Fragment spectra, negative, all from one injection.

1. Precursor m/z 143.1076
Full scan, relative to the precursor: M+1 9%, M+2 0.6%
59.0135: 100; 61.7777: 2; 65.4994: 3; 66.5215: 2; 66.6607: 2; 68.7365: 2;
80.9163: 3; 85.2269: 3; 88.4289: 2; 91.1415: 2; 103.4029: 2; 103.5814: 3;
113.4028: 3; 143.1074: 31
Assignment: Ion C8H15O2-, likely [M-H]- of C8H16O2; structure open. Elutes at 599 s. Energy setting: 35.
Candidates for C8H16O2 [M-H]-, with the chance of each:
- 0.27 octanoate, CCCCCCCC(=O)O
- 0.06 Hexyl acetate, CCCCCCOC(C)=O
- 0.67 other
Peak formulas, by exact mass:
- 59.0135: C2H3O2- (C6H12 lost)
- 143.1074: C8H15O2- precursor

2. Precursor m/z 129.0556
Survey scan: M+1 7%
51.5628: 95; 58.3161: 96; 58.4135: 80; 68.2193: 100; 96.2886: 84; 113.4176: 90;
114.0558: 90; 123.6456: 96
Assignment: Tentative composition C6H9O3-. A better scan would help confirm this. Much of the strong signal is not assigned to this ion. Elutes at 599 s. Energy setting: 35.

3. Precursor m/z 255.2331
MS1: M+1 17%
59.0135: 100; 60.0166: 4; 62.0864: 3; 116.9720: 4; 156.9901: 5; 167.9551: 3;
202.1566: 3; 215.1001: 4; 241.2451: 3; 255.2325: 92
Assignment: Composition C16H31O2-; not identified further. A better scan would help confirm this. Elutes at 601 s. Energy setting: 35.
Candidates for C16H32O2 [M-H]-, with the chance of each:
- 0.22 Tetradecyl acetate, CCCCCCCCCCCCCCOC(C)=O
- 0.05 tetradecan-2-yl acetate, CCCCCCCCCCCCC(C)OC(C)=O
- 0.03 tetradecan-6-yl acetate, CCCCCCCCC(CCCCC)OC(C)=O
- 0.03 tetradecan-7-yl acetate, CCCCCCCC(CCCCCC)OC(C)=O
- 0.67 other
Peak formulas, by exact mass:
- 59.0135: C2H3O2-
- 255.2325: C16H31O2- precursor

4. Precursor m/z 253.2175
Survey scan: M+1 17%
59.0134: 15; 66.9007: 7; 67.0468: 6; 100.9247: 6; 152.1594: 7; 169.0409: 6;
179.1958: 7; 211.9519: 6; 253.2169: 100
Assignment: Composition C16H29O2-; not identified further. Elutes at 601 s. Energy setting: 35.

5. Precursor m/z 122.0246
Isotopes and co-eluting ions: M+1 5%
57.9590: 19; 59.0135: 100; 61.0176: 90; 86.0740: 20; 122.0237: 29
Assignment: Tentative composition C6H4NO2-. A better scan would help confirm this. Elutes at 602 s. Energy setting: 35.

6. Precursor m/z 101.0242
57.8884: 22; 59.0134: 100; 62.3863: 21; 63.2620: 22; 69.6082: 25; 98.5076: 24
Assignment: Composition C4H5O3-; not identified further. A better scan would help confirm this. Much of the strong signal is not assigned to this ion. Elutes at 603 s. Energy setting: 35.

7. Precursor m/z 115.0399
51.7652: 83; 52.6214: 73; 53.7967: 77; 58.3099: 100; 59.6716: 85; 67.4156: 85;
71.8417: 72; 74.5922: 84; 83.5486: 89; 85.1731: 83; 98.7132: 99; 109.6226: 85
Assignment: Composition C5H7O3-; not identified further. A better scan would help confirm this. Much of the strong signal is not assigned to this ion. The spectrum may be mixed. Elutes at 603 s. Energy setting: 35.

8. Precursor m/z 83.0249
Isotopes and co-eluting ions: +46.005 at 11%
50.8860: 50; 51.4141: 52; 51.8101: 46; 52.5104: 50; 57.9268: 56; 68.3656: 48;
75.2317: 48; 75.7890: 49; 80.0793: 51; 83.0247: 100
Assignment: Tentative composition C3H3N2O-. A better scan would help confirm this. Much of the strong signal is not assigned to this ion. Elutes at 603 s. Energy setting: 35.

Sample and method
Source: Vibrio cholerae
Acquired on: Thermo Fusion Orbitrap
Sample: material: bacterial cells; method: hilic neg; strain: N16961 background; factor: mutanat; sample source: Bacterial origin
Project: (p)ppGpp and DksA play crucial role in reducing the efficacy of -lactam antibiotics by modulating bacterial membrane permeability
